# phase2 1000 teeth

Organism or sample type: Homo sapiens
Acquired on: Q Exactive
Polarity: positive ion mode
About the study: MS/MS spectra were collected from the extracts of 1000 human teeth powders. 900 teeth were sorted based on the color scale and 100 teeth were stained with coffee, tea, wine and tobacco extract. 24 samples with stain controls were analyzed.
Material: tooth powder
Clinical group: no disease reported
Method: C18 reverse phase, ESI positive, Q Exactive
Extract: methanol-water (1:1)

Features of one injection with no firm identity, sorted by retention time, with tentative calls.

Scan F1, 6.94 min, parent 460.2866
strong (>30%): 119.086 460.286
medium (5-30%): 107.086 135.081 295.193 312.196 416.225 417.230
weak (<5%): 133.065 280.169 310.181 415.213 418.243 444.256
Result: By mass alone: 135.081 C9H11O+, 119.086 C9H11+, 107.086 C8H11+.

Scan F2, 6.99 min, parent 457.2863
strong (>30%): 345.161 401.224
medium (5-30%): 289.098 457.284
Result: Neutral losses: C4H8 to 401.224. Ion C28H42O3P+, likely [M+H]+ of C28H41O3P; structure open. Estimated probability 0.71.
Ranked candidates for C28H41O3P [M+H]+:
0.27 CC(C)(C)c1cc(C(C)(C)C)c2op(O)oc3c(C(C)(C)C)cc(C(C)(C)C)cc3c2c1
0.73 something else

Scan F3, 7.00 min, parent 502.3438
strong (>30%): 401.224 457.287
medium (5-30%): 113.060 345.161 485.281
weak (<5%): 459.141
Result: Neutral losses: C2H7N to 457.287. By mass alone: 113.060 C6H9O2+. Formula candidates: C30H49NO3P+ 0.12.

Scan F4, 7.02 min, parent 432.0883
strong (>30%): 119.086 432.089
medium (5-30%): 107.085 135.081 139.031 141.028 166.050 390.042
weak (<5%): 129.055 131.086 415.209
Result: By mass alone: 135.081 C9H11O+, 119.086 C9H11+, 107.085 C8H11+.

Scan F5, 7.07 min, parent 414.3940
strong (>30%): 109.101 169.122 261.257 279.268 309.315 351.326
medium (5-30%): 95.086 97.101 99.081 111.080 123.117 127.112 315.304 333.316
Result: Ion C25H52NO3+, likely [M+NH4]+ of C25H48O3; structure open. Estimated probability 0.78.

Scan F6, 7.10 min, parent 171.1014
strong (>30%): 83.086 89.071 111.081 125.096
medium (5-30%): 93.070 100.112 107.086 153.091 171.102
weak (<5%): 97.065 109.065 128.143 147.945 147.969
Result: Neutral losses: H2O to 153.091, CH2O2 to 125.096, C2H4O2 to 111.081, CH2O2 + H2O to 107.086. Ion C9H15O3+, likely [M+H]+ of C9H14O3; structure open. Estimated probability 0.79.

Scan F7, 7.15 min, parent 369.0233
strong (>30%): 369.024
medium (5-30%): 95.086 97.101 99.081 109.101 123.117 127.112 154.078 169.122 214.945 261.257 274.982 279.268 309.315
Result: Likely inorganic or metal-containing ion. A better scan would help confirm this. Estimated probability 0.78.

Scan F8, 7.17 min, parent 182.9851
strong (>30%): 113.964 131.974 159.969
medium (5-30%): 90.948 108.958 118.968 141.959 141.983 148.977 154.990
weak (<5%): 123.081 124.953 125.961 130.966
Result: Likely inorganic or metal-containing ion. Estimated probability 0.80.
